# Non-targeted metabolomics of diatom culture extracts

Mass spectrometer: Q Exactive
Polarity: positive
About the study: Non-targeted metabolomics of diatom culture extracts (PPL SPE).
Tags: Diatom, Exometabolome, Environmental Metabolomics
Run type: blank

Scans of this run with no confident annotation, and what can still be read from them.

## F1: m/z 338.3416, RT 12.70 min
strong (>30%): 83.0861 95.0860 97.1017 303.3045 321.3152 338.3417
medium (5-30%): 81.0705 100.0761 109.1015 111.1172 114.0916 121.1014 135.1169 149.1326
Ion C22H44NO+, likely [M+H]+ of C22H43NO; structure open.
Fragment ions: m/z 81.0705 C6H9+ | m/z 83.0861 C6H11+ | m/z 95.0860 C7H11+ | m/z 97.1017 C7H13+ | m/z 100.0761 C5H10NO+ | m/z 109.1015 C8H13+ | m/z 111.1172 C8H15+ | m/z 114.0916 C6H12NO+ | m/z 121.1014 C9H13+ | m/z 135.1169 C10H15+ | m/z 149.1326 C11H17+ loss of C11H27NO | m/z 338.3417 precursor

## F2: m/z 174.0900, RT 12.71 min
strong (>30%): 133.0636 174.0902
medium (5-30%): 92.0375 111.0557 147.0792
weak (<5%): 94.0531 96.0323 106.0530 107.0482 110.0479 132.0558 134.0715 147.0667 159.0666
Losses from the precursor: HCN to 147.0792. Low-mass fragments fit 147.0667 C7H7N4+, 134.0715 C7H8N3+, 132.0558 C7H6N3+. No confident formula. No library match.

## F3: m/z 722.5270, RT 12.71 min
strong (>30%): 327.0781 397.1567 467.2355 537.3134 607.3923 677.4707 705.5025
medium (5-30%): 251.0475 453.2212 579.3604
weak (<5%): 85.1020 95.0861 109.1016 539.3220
Ion formula probably C45H73NO4P+. This ion alone may not settle the call.
Fragment ions: m/z 251.0475 C12H12O4P+ | m/z 397.1567 C23H26O4P+ | m/z 453.2212 C27H34O4P+ | m/z 467.2355 C28H36O4P+ | m/z 537.3134 C33H46O4P+ loss of C12H27N | m/z 579.3604 C36H52O4P+ loss of C9H21N | m/z 607.3923 C38H56O4P+ loss of C7H17N | m/z 677.4707 C43H66O4P+ loss of C2H7N | m/z 705.5025 C45H70O4P+ loss of NH3

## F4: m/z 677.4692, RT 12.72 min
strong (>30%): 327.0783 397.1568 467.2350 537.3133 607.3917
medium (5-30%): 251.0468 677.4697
Ion formula probably C43H66O4P+.
Ranked candidates for C43H65O4P [M+H]+: CCC(C)(C)c1ccc(OP(=O)(Oc2ccc(C(C)(C)CC)cc2C(C)(C)CC)Oc2ccc(C(C)(C)CC)cc2C(C)(C)CC)cc1 (in silico), p=0.17 | something else, p=0.83
Fragment ions: m/z 251.0468 C12H12O4P+ | m/z 327.0783 C18H16O4P+ | m/z 397.1568 C23H26O4P+ | m/z 467.2350 C28H36O4P+ | m/z 537.3133 C33H46O4P+ loss of C10H20 | m/z 607.3917 C38H56O4P+ loss of C5H10 | m/z 677.4697 precursor

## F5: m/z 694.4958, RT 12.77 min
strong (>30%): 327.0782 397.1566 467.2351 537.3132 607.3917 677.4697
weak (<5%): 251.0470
Ion formula probably C43H69NO4P+.
Fragment ions: m/z 251.0470 C12H12O4P+ | m/z 397.1566 C23H26O4P+ | m/z 467.2351 C28H36O4P+ | m/z 537.3132 C33H46O4P+ loss of C10H23N | m/z 607.3917 C38H56O4P+ loss of C5H13N | m/z 677.4697 C43H66O4P+ loss of NH3

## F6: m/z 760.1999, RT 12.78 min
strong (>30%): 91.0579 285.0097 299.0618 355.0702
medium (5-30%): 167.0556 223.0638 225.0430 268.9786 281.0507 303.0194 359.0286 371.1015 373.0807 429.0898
Reads as siloxane background ion.

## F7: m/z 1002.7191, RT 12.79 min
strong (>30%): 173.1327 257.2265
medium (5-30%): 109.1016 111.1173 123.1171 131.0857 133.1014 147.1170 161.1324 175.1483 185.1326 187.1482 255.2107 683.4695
Ion formula probably C65H96NO7+.
Fragment ions: m/z 109.1016 C8H13+ | m/z 111.1173 C8H15+ | m/z 123.1171 C9H15+ | m/z 131.0857 C10H11+ | m/z 133.1014 C10H13+ | m/z 147.1170 C11H15+ | m/z 161.1324 C12H17+ | m/z 173.1327 C13H17+ | m/z 175.1483 C13H19+ | m/z 185.1326 C14H17+ | m/z 187.1482 C14H19+ | m/z 255.2107 C19H27+ | m/z 257.2265 C19H29+ | m/z 683.4695 C45H63O5+

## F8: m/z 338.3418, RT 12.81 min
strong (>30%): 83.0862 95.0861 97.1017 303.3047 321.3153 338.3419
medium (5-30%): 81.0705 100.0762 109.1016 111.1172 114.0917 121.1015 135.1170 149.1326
Ion C22H44NO+, likely [M+H]+ of C22H43NO; structure open. Likely class: Fatty Acyls.
Fragment ions: m/z 81.0705 C6H9+ | m/z 83.0862 C6H11+ | m/z 95.0861 C7H11+ | m/z 97.1017 C7H13+ | m/z 100.0762 C5H10NO+ | m/z 109.1016 C8H13+ | m/z 111.1172 C8H15+ | m/z 114.0917 C6H12NO+ | m/z 121.1015 C9H13+ | m/z 135.1170 C10H15+ | m/z 149.1326 C11H17+ loss of C11H27NO | m/z 338.3419 precursor

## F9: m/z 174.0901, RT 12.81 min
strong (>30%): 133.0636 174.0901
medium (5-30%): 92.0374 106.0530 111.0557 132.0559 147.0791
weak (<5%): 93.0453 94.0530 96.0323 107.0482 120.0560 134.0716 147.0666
Losses from the precursor: HCN to 147.0791. Low-mass fragments fit 147.0666 C7H7N4+, 134.0716 C7H8N3+, 132.0559 C7H6N3+. No confident formula. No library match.

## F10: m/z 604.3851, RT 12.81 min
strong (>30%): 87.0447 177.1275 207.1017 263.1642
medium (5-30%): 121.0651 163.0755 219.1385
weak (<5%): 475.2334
[M+NH4]+ of C34H50O8, probably Cc1cc(CCC(=O)OCCOCCOCCOC(=O)CCc2cc(C)c(O)c(C(C)(C)C)c2)cc(C(C)(C)C)c1O.
Ranked candidates for C34H50O8 [M+NH4]+: Cc1cc(CCC(=O)OCCOCCOCCOC(=O)CCc2cc(C)c(O)c(C(C)(C)C)c2)cc(C(C)(C)C)c1O, p=0.85 | something else, p=0.15
Fragment ions: m/z 87.0447 C4H7O2+ | m/z 121.0651 C8H9O+ | m/z 163.0755 C10H11O2+ | m/z 177.1275 C12H17O+ | m/z 207.1017 C12H15O3+ | m/z 219.1385 C14H19O2+ | m/z 263.1642 C16H23O3+

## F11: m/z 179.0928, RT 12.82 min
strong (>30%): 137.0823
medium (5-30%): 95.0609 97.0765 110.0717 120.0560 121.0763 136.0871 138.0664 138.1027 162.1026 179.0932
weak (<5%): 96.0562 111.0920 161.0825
Ion C8H11N4O+, likely [M+H]+ of C8H10N4O; structure open.
Fragment ions: m/z 95.0609 C5H7N2+ loss of C3H4N2O | m/z 96.0562 C4H6N3+ loss of C4H5NO | m/z 97.0765 C5H9N2+ loss of C3H2N2O | m/z 110.0717 C5H8N3+ loss of C3H3NO | m/z 111.0920 C6H11N2+ loss of C2N2O | m/z 120.0560 C6H6N3+ loss of C2H5NO | m/z 121.0763 C7H9N2+ loss of CH2N2O | m/z 136.0871 C7H10N3+ loss of HNCO | m/z 137.0823 C6H9N4+ loss of C2H2O | m/z 138.0664 C6H8N3O+ loss of C2H3N | m/z 161.0825 C8H9N4+ loss of H2O | m/z 179.0932 precursor

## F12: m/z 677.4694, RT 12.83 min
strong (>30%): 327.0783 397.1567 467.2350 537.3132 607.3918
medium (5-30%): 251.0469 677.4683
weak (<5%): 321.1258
Ion formula probably C43H66O4P+.
Ranked candidates for C43H65O4P [M+H]+: CCC(C)(C)c1ccc(OP(=O)(Oc2ccc(C(C)(C)CC)cc2C(C)(C)CC)Oc2ccc(C(C)(C)CC)cc2C(C)(C)CC)cc1 (in silico), p=0.17 | something else, p=0.83
Fragment ions: m/z 251.0469 C12H12O4P+ | m/z 327.0783 C18H16O4P+ | m/z 397.1567 C23H26O4P+ | m/z 467.2350 C28H36O4P+ | m/z 537.3132 C33H46O4P+ loss of C10H20 | m/z 607.3918 C38H56O4P+ loss of C5H10 | m/z 677.4683 precursor

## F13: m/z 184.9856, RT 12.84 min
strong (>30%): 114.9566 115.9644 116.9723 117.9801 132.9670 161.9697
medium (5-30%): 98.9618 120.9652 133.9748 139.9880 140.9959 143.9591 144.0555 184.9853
Reads as inorganic or metal-containing ion.

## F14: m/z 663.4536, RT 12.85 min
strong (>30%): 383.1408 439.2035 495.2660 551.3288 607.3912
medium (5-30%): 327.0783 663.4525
The ion is C42H64O4P+.

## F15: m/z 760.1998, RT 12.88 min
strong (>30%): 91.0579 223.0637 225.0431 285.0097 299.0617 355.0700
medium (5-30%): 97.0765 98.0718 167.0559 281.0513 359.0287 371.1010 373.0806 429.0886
Low-mass fragments fit 98.0718 C4H8N3+, 97.0765 C5H9N2+. No confident formula. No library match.

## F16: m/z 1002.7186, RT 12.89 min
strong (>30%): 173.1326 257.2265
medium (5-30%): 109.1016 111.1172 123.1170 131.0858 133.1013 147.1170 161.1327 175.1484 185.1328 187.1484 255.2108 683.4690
Ion formula probably C65H96NO7+.
Fragment ions: m/z 109.1016 C8H13+ | m/z 111.1172 C8H15+ | m/z 123.1170 C9H15+ | m/z 131.0858 C10H11+ | m/z 133.1013 C10H13+ | m/z 147.1170 C11H15+ | m/z 161.1327 C12H17+ | m/z 173.1326 C13H17+ | m/z 175.1484 C13H19+ | m/z 185.1328 C14H17+ | m/z 187.1484 C14H19+ | m/z 255.2108 C19H27+ | m/z 257.2265 C19H29+ | m/z 683.4690 C45H63O5+

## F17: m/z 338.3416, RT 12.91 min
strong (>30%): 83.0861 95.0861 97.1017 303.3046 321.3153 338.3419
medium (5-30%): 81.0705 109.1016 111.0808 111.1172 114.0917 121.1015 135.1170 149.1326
Ion C22H44NO+, likely [M+H]+ of C22H43NO; structure open. Likely class: Fatty Acyls.
Fragment ions: m/z 81.0705 C6H9+ | m/z 83.0861 C6H11+ | m/z 95.0861 C7H11+ | m/z 97.1017 C7H13+ | m/z 109.1016 C8H13+ | m/z 111.0808 C7H11O+ | m/z 111.1172 C8H15+ | m/z 114.0917 C6H12NO+ | m/z 121.1015 C9H13+ | m/z 135.1170 C10H15+ | m/z 149.1326 C11H17+ loss of C11H27NO | m/z 338.3419 precursor

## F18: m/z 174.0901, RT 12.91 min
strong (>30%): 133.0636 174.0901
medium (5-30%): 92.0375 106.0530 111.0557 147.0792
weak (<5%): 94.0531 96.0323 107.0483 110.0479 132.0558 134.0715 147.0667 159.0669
Losses from the precursor: HCN to 147.0792. Low-mass fragments fit 147.0667 C7H7N4+, 134.0715 C7H8N3+, 132.0558 C7H6N3+. No confident formula. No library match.

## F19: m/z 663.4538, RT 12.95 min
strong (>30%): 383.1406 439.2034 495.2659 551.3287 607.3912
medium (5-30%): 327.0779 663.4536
The ion is C42H64O4P+.

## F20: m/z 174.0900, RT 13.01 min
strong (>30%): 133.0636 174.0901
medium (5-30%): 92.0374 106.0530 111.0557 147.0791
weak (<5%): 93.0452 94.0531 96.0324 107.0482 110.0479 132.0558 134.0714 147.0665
Losses from the precursor: HCN to 147.0791. Low-mass fragments fit 134.0714 C7H8N3+, 132.0558 C7H6N3+. No confident formula. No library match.

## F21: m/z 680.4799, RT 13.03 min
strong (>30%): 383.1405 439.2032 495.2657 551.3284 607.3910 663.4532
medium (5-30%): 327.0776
The ion is C42H67NO4P+.

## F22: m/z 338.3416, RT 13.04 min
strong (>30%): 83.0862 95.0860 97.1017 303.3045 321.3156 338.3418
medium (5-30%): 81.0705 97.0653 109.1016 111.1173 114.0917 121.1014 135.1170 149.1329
Ion C22H44NO+, likely [M+H]+ of C22H43NO; structure open. Likely class: Fatty Acyls.
Fragment ions: m/z 81.0705 C6H9+ | m/z 83.0862 C6H11+ | m/z 95.0860 C7H11+ | m/z 97.0653 C6H9O+ | m/z 97.1017 C7H13+ | m/z 109.1016 C8H13+ | m/z 111.1173 C8H15+ | m/z 114.0917 C6H12NO+ | m/z 121.1014 C9H13+ | m/z 135.1170 C10H15+ | m/z 149.1329 C11H17+ loss of C11H27NO | m/z 321.3156 C22H41O+ loss of NH3 | m/z 338.3418 precursor

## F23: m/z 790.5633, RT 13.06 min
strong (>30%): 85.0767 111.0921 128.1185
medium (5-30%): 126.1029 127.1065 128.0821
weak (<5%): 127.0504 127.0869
Low-mass fragments fit 128.1185 C6H14N3+, 128.0821 C5H10N3O+, 126.1029 C6H12N3+, 111.0921 C6H11N2+, 85.0767 C4H9N2+. No confident formula. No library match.

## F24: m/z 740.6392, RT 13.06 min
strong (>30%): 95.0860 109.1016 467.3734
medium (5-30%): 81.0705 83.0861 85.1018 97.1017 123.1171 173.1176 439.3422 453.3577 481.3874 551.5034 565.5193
Ion formula probably C44H86NO7+.
Fragment ions: m/z 81.0705 C6H9+ | m/z 83.0861 C6H11+ | m/z 85.1018 C6H13+ | m/z 95.0860 C7H11+ | m/z 97.1017 C7H13+ | m/z 109.1016 C8H13+ | m/z 123.1171 C9H15+ | m/z 173.1176 C9H17O3+ | m/z 439.3422 C26H47O5+ | m/z 453.3577 C27H49O5+ | m/z 467.3734 C28H51O5+

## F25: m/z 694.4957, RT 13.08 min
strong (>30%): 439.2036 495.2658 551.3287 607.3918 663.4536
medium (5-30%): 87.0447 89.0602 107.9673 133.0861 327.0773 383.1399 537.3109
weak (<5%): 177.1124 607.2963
Low-mass fragments fit 133.0861 C6H13O3+, 89.0602 C4H9O2+, 87.0447 C4H7O2+. Often a marker: 133.0861 (polyethylene glycol unit), 89.0602 (polyethylene glycol unit); isomers are possible. No confident formula. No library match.

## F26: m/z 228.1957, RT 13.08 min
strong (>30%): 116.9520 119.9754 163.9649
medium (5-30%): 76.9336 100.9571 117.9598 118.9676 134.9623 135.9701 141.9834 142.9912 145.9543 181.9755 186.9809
Ion formula probably C13H26NO2+. Much of the strong signal is not assigned to this ion.

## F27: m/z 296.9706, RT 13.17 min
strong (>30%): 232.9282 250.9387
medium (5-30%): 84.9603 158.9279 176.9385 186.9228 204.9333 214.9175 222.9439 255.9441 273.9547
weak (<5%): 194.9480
Reads as inorganic or metal-containing ion.

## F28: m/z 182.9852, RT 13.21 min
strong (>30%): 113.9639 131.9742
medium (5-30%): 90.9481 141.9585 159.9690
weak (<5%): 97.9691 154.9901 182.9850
Reads as inorganic or metal-containing ion.

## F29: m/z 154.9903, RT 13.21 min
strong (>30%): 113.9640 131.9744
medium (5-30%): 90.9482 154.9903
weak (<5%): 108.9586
Reads as inorganic or metal-containing ion.
